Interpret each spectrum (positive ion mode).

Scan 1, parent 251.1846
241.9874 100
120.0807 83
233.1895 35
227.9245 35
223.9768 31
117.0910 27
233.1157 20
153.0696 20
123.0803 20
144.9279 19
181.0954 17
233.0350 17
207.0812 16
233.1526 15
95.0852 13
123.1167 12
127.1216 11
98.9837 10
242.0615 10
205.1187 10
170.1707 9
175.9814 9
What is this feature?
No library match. No formula scored well. Low-mass fragments fit 123.1167 C9H15+, 120.0807 C8H10N+. Elutes at 254 s.

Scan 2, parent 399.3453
111.0440 100 C6H7O2+
199.0724 91
129.0545 69 C6H9O3+
101.0597 47 C5H9O2+
299.1616 21
143.0103 18
255.1947 11 C15H27O3+
101.0965 10 C6H13O+
147.0657 8 C6H11O4+
128.9534 6
342.0829 6
329.8442 6
259.1284 6
156.1400 5
252.3080 5
341.1202 5
198.9364 4
Which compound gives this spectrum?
Likely formula C24H46O4 ([M+H]+, ion C24H47O4+). Estimated probability 0.97. Elutes at 256 s.
Structure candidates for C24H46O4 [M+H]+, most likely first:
- 13% bis(7-methyloctyl) hexanedioate, CC(C)CCCCCCOC(=O)CCCCC(=O)OCCCCCCC(C)C
- 5% bis(3,5,5-trimethylhexyl) hexanedioate, CC(CCOC(=O)CCCCC(=O)OCCC(C)CC(C)(C)C)CC(C)(C)C
- 4% dinonyl hexanedioate, CCCCCCCCCOC(=O)CCCCC(=O)OCCCCCCCCC
- 78% something else

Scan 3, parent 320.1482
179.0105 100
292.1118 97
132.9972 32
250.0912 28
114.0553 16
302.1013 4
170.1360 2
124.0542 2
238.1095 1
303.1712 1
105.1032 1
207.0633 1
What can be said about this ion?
The ion is C17H22NO5+. A better scan would help confirm this. Much of the strong signal is not assigned to this ion. Elutes at 260 s.

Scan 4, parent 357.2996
115.0390 100 C5H7O3+
254.2111 20
287.1202 9
287.0071 8
133.0502 7 C5H9O4+
128.9534 6
288.1106 6
311.8971 4
255.0455 4
201.9842 4
316.8510 4
351.9864 4
142.9412 3
Annotation?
Likely formula C21H40O4 ([M+H]+, ion C21H41O4+). Likely class: Fatty Acyls. A better scan would help confirm this. Estimated probability 0.91. Elutes at 266 s.

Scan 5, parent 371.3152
111.0441 100 C6H7O2+
129.0546 94 C6H9O3+
101.0597 52 C5H9O2+
147.0649 18 C6H11O4+
285.0081 10
268.2647 10
128.9537 9
329.0852 7
184.8888 7
195.0345 7
355.0670 6
245.0837 5
126.8826 3
137.0863 3
238.7561 3
182.9192 3
178.0312 3
What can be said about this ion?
Likely formula C22H42O4 ([M+H]+, ion C22H43O4+). Likely class: Fatty Acyls. Estimated probability 0.98. Elutes at 269 s.
Structure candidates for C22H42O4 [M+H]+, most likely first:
- 30% Di(2-ethylhexyl) adipate, CCCCC(CC)COC(=O)CCCCC(=O)OCC(CC)CCCC
- 7% Dioctyl adipate, CCCCCCCCOC(=O)CCCCC(=O)OCCCCCCCC
- 63% something else

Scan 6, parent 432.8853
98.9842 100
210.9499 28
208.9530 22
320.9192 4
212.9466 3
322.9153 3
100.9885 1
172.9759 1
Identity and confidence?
Likely inorganic or metal-containing ion. Estimated probability 0.80. Elutes at 277 s.

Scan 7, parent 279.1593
149.0232 100 C8H5O3+
159.0802 31 C11H11O+
201.0462 24
109.1009 20 C8H13+
219.0559 16
261.2208 13
166.1219 12
95.0856 11 C7H11+
123.1160 9 C9H15+
261.1435 9
230.8386 9
234.9920 9
115.8447 9
192.1535 8
238.2428 8
What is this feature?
Likely formula C16H22O4 ([M+H]+, ion C16H23O4+). Likely class: Benzene and substituted derivatives. Estimated probability 0.85. Elutes at 278 s.
Structure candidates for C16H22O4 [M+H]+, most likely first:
- 9% Dibutyl phthalate, CCCCOC(=O)c1ccccc1C(=O)OCCCC
- 3% Octyl hydrogen phthalate, CCCCCCCCOC(=O)c1ccccc1C(=O)O
- 88% something else

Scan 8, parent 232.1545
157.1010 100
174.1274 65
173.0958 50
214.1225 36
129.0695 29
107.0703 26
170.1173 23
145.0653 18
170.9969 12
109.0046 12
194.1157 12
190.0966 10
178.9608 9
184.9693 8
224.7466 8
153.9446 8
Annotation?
The ion is C11H22NO4+. A better scan would help confirm this. Elutes at 286 s.

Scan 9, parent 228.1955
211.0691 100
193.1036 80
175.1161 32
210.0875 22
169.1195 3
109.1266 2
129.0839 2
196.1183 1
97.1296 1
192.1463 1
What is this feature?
Best ion formula, uncertain: C13H26NO2+. A better scan would help confirm this. Much of the strong signal is not assigned to this ion. Elutes at 304 s.

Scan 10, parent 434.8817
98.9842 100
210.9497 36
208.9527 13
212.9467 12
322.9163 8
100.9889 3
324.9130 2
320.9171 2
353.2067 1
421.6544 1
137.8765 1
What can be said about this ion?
Likely inorganic or metal-containing ion. Estimated probability 0.80. Elutes at 304 s.

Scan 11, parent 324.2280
142.0975 100 C6H12N3O+
254.1497 67 C12H20N3O3+ (loss of C5H10)
186.0872 62 C7H12N3O3+
212.1754 57 C11H22N3O+
210.1599 54 C11H20N3O+
113.0711 32 C5H9N2O+
324.2292 26 C17H30N3O3+ precursor
193.1336 12 C11H17N2O+
195.1490 9 C11H19N2O+
99.0805 8 C6H11O+
306.2539 7
130.0976 7 C5H12N3O+
256.1657 6 C12H22N3O3+ (loss of C5H8)
168.0767 4 C7H10N3O2+
170.0924 3
111.0553 3
236.1404 3
280.2385 3
128.9531 2
184.8885 2
128.0814 1
140.0812 1
What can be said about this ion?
Best ion formula, uncertain: C17H30N3O3+. Estimated probability 0.60. Elutes at 305 s.

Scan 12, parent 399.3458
199.0726 100
111.0440 100 C6H7O2+
129.0546 75 C6H9O3+
101.0598 45 C5H9O2+
299.1621 31
255.1944 13 C15H27O3+
143.0096 13
147.0650 7 C6H11O4+
101.0961 6 C6H13O+
381.3178 6
163.0381 5
217.9309 4
341.8631 4
350.0211 4
124.1485 4
334.0693 4
Identity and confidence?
The ion is C24H47O4+. Likely class: Fatty Acyls. Estimated probability 0.97. Elutes at 314 s.

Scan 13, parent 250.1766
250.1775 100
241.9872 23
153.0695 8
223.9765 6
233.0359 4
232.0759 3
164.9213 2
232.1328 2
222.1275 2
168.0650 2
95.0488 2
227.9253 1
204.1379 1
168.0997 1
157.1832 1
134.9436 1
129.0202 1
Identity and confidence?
Best ion formula, uncertain: C13H25NNaO2+. This ion alone may not settle the call. Elutes at 316 s.

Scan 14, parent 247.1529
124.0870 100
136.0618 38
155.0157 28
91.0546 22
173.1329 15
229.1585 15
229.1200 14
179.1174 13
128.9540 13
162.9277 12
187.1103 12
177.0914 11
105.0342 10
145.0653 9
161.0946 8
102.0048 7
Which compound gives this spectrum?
Best ion formula, uncertain: C12H23O5+. This spectrum alone may not be enough to confirm it. Elutes at 317 s.

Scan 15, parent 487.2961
375.1715 100 C21H28O4P+
319.1093 17 C17H20O4P+
431.2337 15 C25H36O4P+ (loss of C4H8)
128.9536 9
417.1559 3
337.2086 3
226.8044 3
364.0820 3
236.0499 3
100.0516 3
269.3163 3
104.0036 2
470.4640 2
106.0681 2
102.0505 2
Identity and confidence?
Likely formula C29H43O4P ([M+H]+, ion C29H44O4P+). Likely class: Organic phosphoric acids and derivatives. Estimated probability 0.89. Elutes at 326 s.
Structure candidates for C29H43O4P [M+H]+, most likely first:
- 32% CC(C)(C)c1cc2c(c(C(C)(C)C)c1)OP(=O)(O)Oc1c(cc(C(C)(C)C)cc1C(C)(C)C)C2
- 4% CC(C)(C)c1ccc2c(C(C)(C)C)c1Cc1c(C(C)(C)C)ccc(c1C(C)(C)C)OP(=O)(O)O2
- 4% COP1(=O)Oc2c(cc(C(C)(C)C)cc2C(C)(C)C)-c2cc(C(C)(C)C)cc(C(C)(C)C)c2O1
- 4% CC(C)(C)c1cc2c(c(C(C)(C)C)c1)Cc1c(cc(C(C)(C)C)cc1C(C)(C)C)OP(=O)(O)O2
- 56% something else

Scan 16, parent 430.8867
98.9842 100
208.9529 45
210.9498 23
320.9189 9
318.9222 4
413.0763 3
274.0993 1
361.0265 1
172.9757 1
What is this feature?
Likely inorganic or metal-containing ion. Estimated probability 0.80. Elutes at 331 s.

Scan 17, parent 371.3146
111.0441 100 C6H7O2+
129.0547 99 C6H9O3+
101.0598 44 C5H9O2+
195.0361 32
268.2634 19
147.0653 18 C6H11O4+
285.0098 15
128.9535 14
355.0702 7
116.9675 6
329.0857 5
324.3561 4
184.0598 4
217.0775 3
352.6574 3
275.1147 3
285.6849 3
202.9176 3
Best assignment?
[M+H]+ of C22H42O4; a weak lead is Di(2-ethylhexyl) adipate, CCCCC(CC)COC(=O)CCCCC(=O)OCC(CC)CCCC or something close to it. Likely class: Fatty Acyls. Estimated probability 0.68. Elutes at 337 s.
Structure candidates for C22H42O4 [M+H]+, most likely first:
- 38% Di(2-ethylhexyl) adipate, CCCCC(CC)COC(=O)CCCCC(=O)OCC(CC)CCCC
- 5% Dioctyl adipate, CCCCCCCCOC(=O)CCCCC(=O)OCCCCCCCC
- 57% something else

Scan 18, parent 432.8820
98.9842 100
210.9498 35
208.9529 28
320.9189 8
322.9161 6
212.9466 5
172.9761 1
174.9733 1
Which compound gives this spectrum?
Likely inorganic or metal-containing ion. Estimated probability 0.80. Elutes at 344 s.

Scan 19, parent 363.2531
149.0232 100 C8H5O3+
128.9532 14
104.9925 11
105.0331 10 C7H5O+
175.1662 9
132.8407 9
246.7834 8
133.9819 7
179.9093 7
211.8507 7
114.9503 7
130.0561 6
Best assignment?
[M+H]+ of C22H34O4; a weak lead is Diheptyl phthalate, CCCCCCCOC(=O)c1ccccc1C(=O)OCCCCCCC or something close to it. Likely class: Benzene and substituted derivatives. Estimated probability 0.55. Elutes at 353 s.
Structure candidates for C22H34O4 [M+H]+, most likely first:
- 9% Diheptyl phthalate, CCCCCCCOC(=O)c1ccccc1C(=O)OCCCCCCC
- 6% Diisoheptyl phthalate, CC(C)CCCCOC(=O)c1ccccc1C(=O)OCCCCC(C)C
- 85% something else

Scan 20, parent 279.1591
149.0233 100 C8H5O3+
105.0336 87 C7H5O+
233.0953 41
261.0913 37
261.1839 30
261.2196 29
109.1013 28 C8H13+
145.1223 25 C8H17O2+
261.1440 24
95.0854 21 C7H11+
243.2095 17
151.1101 16
238.9274 16
107.0846 15 C8H11+
149.1331 15 C11H17+
220.9176 15
217.1021 15
261.2531 14
165.1619 13
Which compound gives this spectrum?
Likely formula C16H22O4 ([M+H]+, ion C16H23O4+). Likely class: Benzene and substituted derivatives. Estimated probability 0.82. Elutes at 355 s.

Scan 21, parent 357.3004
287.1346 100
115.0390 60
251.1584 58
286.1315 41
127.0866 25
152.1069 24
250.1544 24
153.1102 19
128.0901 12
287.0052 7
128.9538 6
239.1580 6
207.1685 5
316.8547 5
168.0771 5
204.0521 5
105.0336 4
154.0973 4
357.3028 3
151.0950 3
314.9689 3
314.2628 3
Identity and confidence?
Likely formula C21H40O4 ([M+H]+, ion C21H41O4+). Much of the strong signal is not assigned to this ion. Elutes at 362 s.

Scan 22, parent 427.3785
111.0440 100 C6H7O2+
129.0546 60 C6H9O3+
101.0597 51 C5H9O2+
269.2127 5 C16H29O3+
128.9528 4
317.1778 3
241.8865 3
354.0997 3
320.0721 3
350.1492 3
335.9750 3
266.1388 3
What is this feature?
Likely formula C26H50O4 ([M+H]+, ion C26H51O4+). Likely class: Fatty Acyls. Estimated probability 0.99. Elutes at 364 s.
Structure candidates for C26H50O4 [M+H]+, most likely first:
- 21% bis(8-methylnonyl) hexanedioate, CC(C)CCCCCCCOC(=O)CCCCC(=O)OCCCCCCCC(C)C
- 8% didecyl hexanedioate, CCCCCCCCCCOC(=O)CCCCC(=O)OCCCCCCCCCC
- 3% bis(5-methyl-2-propan-2-ylhexyl) hexanedioate, CC(C)CCC(COC(=O)CCCCC(=O)OCC(CCC(C)C)C(C)C)C(C)C
- 68% something else

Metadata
Organism or sample type: Homo sapiens
Acquired on: LTQ Orbitrap Velos
Preparation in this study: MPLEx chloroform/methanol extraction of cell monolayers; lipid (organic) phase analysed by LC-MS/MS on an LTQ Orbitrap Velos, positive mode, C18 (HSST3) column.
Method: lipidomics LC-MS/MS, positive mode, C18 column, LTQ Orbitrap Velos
Treatment: pandemic H1N1 influenza virus (Cal04)
Extract: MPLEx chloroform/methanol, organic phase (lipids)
Strain: Calu-3
Time: 12 h
Material: cultured lung cells, lipid extract
Project: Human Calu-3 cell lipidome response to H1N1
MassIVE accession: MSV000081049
